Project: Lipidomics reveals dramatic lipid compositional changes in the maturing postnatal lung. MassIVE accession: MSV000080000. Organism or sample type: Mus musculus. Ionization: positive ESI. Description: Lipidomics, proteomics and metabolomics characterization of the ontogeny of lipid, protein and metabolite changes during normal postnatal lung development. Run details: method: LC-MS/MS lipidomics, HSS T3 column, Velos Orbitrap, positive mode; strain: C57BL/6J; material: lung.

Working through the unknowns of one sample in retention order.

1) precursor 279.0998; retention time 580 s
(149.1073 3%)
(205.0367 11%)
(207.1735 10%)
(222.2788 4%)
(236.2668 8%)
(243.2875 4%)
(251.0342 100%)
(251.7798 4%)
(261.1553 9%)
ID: Ion formula C18H15O3+; adduct and structure open. A better scan would help confirm this. Much of the strong signal is not assigned to this ion.

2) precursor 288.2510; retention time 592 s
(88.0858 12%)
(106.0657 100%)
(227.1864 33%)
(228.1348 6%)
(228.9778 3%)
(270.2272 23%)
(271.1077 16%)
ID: Ion formula probably C16H34NO3+.

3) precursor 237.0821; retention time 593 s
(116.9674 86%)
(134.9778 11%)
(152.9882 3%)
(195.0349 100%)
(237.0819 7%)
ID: Probably not a sample metabolite as such: calcium adduct ion, CaC8H21O3S+. Estimated probability 0.93.

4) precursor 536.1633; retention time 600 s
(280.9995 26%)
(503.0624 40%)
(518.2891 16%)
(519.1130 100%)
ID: Reads as siloxane background ion. A better scan would help confirm this. Estimated probability 0.93.

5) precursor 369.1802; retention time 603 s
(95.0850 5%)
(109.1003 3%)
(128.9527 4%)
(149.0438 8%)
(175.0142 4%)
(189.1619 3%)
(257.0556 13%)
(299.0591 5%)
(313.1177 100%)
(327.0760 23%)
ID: Losses from the precursor: C4H8 to 313.1177. Tentative formulas, best first: C19H30O5P+ 0.44. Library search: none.

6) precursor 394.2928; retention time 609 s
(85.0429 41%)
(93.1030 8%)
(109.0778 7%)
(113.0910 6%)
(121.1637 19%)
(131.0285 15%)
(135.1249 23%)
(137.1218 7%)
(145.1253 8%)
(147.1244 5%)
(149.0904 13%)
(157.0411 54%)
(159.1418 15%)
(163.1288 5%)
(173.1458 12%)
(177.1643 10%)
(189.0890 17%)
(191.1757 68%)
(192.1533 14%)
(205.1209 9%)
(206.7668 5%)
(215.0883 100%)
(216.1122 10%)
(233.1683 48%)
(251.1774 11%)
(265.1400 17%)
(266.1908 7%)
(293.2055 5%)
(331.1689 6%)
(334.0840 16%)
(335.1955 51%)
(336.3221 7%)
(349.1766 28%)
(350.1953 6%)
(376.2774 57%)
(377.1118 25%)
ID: Ion formula probably C23H40NO4+. A better scan would help confirm this. Much of the strong signal is not assigned to this ion.

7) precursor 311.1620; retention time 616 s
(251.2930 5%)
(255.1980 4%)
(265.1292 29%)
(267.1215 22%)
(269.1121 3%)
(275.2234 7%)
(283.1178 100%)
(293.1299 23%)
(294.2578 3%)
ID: Ion formula C20H23O3+; adduct and structure open. A better scan would help confirm this. Much of the strong signal is not assigned to this ion.

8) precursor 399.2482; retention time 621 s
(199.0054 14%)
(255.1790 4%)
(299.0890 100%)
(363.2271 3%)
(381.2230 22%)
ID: Ion formula C18H40O7P+; adduct and structure open. A better scan would help confirm this. Much of the strong signal is not assigned to this ion.

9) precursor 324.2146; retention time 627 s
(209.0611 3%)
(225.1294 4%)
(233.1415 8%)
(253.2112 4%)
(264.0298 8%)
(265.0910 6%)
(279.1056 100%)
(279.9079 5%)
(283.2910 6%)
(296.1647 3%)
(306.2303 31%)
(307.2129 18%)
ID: Ion formula probably C18H30NO4+. Much of the strong signal is not assigned to this ion.

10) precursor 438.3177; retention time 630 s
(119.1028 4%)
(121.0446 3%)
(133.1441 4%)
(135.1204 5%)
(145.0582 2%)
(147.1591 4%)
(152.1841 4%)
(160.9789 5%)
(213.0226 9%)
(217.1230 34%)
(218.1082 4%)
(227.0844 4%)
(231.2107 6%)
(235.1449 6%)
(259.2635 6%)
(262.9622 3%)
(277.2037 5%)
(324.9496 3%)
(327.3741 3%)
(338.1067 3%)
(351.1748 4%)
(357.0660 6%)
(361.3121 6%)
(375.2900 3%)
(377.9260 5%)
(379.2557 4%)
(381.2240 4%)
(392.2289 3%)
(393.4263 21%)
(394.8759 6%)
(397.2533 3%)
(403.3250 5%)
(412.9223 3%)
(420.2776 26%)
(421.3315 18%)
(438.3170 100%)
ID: Ion formula probably C25H44NO5+. A better scan would help confirm this.

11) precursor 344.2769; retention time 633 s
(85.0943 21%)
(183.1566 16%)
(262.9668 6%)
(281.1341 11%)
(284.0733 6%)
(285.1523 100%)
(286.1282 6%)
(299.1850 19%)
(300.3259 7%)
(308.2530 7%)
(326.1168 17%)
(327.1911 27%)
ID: Ion formula C19H38NO4+; adduct and structure open. A better scan would help confirm this. Much of the strong signal is not assigned to this ion.

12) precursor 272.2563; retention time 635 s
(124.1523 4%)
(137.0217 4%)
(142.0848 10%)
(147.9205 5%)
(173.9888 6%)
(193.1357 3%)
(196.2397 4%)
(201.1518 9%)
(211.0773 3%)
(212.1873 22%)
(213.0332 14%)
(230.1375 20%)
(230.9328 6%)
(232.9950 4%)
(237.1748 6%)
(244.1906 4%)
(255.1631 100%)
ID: Ion formula probably C16H34NO2+. Much of the strong signal is not assigned to this ion.

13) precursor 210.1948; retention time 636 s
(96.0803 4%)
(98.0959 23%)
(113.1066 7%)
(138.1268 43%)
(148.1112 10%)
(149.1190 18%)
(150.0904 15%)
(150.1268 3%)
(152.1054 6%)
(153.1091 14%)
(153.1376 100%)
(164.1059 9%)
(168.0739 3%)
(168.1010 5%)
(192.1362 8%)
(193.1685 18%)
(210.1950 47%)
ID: Likely formula C12H23N3 ([M+H]+, ion C12H24N3+). Estimated probability 0.84.
Fragment ions: 96.0803: C6H10N+; 98.0959: C6H12N+; 113.1066: C6H13N2+ (C6H11N lost); 138.1268: C9H16N+ (C3H8N2 lost); 149.1190: C10H15N+•; 153.1376: C9H17N2+ (C3H7N lost); 193.1685: C12H21N2+ (NH3 lost); 210.1950: C12H24N3+ precursor

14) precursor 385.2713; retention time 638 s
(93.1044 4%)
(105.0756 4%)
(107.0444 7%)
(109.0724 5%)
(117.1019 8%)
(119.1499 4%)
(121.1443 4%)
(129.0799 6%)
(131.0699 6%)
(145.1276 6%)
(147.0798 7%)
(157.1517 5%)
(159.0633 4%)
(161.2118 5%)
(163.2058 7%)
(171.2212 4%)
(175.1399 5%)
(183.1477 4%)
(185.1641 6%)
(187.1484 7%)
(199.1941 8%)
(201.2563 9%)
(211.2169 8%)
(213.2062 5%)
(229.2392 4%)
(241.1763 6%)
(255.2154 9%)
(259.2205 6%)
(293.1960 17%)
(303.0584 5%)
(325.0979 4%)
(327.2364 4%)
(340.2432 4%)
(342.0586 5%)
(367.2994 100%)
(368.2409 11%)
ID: Ion formula probably C25H37O3+. A better scan would help confirm this. Much of the strong signal is not assigned to this ion.

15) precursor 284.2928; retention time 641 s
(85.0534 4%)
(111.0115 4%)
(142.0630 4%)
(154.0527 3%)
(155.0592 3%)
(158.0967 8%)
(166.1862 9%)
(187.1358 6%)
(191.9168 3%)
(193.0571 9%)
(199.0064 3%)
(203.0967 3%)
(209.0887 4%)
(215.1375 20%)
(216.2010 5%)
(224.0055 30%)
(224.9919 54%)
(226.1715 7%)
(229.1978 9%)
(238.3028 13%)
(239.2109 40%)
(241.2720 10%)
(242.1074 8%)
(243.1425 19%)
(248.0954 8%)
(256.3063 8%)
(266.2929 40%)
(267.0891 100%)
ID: Ion formula probably C18H38NO+. Much of the strong signal is not assigned to this ion.

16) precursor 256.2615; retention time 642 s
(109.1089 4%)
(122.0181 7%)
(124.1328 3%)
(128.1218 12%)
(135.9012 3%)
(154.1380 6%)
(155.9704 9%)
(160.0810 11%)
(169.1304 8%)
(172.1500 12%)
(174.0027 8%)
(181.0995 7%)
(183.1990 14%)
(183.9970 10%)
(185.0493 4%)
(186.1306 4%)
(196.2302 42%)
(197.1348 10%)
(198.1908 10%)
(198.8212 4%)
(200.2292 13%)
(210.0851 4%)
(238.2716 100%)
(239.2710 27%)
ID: Ion formula probably C16H34NO+. Much of the strong signal is not assigned to this ion.
